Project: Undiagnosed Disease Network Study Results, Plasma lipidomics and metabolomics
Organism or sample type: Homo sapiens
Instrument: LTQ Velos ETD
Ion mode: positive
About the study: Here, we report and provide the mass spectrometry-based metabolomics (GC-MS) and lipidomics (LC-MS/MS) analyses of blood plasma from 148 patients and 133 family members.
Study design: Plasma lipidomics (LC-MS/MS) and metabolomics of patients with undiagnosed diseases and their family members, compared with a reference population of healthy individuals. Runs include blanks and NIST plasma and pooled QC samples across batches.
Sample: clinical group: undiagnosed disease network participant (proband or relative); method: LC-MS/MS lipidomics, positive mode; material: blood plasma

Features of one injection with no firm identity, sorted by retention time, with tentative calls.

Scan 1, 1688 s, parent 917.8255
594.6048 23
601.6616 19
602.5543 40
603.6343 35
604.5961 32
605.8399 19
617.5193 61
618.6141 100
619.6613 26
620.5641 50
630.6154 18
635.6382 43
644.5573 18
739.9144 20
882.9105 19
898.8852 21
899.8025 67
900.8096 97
Best ion formula, uncertain: C57H109N2O6+. This scan alone may not settle the call.

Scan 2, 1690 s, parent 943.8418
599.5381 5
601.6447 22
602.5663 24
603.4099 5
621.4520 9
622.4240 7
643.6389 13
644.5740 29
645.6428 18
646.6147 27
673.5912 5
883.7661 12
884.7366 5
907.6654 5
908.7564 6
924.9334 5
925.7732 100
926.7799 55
Best ion formula, uncertain: C59H111N2O6+. Another ion of the same compound would help confirm this.

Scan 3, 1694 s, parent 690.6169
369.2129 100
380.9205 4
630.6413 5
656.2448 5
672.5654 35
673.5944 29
Best ion formula, uncertain: C47H80NO2+. Some main peaks are unassigned, so the spectrum may be mixed.

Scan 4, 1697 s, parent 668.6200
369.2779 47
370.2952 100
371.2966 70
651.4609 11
Best ion formula, uncertain: C41H82NO5+. This scan alone may not settle the call. Some main peaks are unassigned, so the spectrum may be mixed.

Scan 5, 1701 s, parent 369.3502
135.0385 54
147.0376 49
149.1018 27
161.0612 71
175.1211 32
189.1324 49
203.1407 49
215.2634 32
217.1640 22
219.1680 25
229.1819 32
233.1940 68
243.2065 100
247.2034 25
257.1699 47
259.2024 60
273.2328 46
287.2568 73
Best ion formula, uncertain: C27H45+. This scan alone may not settle the call. Some main peaks are unassigned, so the spectrum may be mixed.

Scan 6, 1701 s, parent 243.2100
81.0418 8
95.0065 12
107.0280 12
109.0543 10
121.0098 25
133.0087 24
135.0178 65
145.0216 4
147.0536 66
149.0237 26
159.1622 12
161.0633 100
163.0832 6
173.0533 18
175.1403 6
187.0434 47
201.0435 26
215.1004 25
Composition C18H27+; not identified further. This scan alone may not settle the call. Some main peaks are unassigned, so the spectrum may be mixed.

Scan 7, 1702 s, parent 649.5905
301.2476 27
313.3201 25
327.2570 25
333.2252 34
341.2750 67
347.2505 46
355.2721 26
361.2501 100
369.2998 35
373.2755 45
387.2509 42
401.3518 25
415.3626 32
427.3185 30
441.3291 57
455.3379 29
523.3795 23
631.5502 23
Best ion formula, uncertain: C45H77O2+. This scan alone may not settle the call. Some main peaks are unassigned, so the spectrum may be mixed.

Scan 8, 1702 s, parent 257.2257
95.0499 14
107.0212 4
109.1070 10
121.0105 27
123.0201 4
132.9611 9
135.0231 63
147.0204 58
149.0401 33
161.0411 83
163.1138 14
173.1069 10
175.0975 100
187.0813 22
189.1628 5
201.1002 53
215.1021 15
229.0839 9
Composition C19H29+; not identified further. This scan alone may not settle the call. Some main peaks are unassigned, so the spectrum may be mixed.

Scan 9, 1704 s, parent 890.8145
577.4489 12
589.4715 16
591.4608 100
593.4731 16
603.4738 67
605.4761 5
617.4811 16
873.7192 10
Best ion formula, uncertain: C56H108NO6+. This scan alone may not settle the call. Some main peaks are unassigned, so the spectrum may be mixed.

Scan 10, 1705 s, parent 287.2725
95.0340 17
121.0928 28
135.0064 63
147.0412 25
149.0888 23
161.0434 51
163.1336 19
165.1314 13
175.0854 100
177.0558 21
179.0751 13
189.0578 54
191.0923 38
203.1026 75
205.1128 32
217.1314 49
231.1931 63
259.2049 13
Composition C21H35+; not identified further. This scan alone may not settle the call. Some main peaks are unassigned, so the spectrum may be mixed.

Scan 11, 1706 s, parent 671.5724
147.1169 4 C11H15+
161.1326 4 C12H17+
303.2296 94 C18H32NaO2+
369.3519 15 C27H45+
671.5748 100 C45H76NaO2+ (precursor)
A weak lead: CE 18:2, C45H76O2, [M+Na]+. Estimated probability 0.58.

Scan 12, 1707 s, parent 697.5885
147.1170 5 C11H15+
161.1326 6 C12H17+
329.2450 100 C20H34NaO2+
369.3519 13 C27H45+
697.5897 93 C47H78NaO2+ (precursor)
Likely formula C47H78O2 ([M+Na]+, ion C47H78NaO2+). Likely class: Steroids and steroid derivatives. Estimated probability 0.95.

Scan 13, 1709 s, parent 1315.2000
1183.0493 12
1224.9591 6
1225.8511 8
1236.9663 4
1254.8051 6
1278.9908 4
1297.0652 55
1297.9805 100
Best ion formula, uncertain: C90H156NO4+. Another ion of the same compound would help confirm this. Some main peaks are unassigned, so the spectrum may be mixed.

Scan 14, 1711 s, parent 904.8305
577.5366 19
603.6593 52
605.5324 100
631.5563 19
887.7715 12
Best ion formula, uncertain: C57H110NO6+. This scan alone may not settle the call.

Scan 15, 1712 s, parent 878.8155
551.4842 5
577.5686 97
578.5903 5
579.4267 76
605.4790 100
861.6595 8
Best ion formula, uncertain: C55H108NO6+. Some main peaks are unassigned, so the spectrum may be mixed.
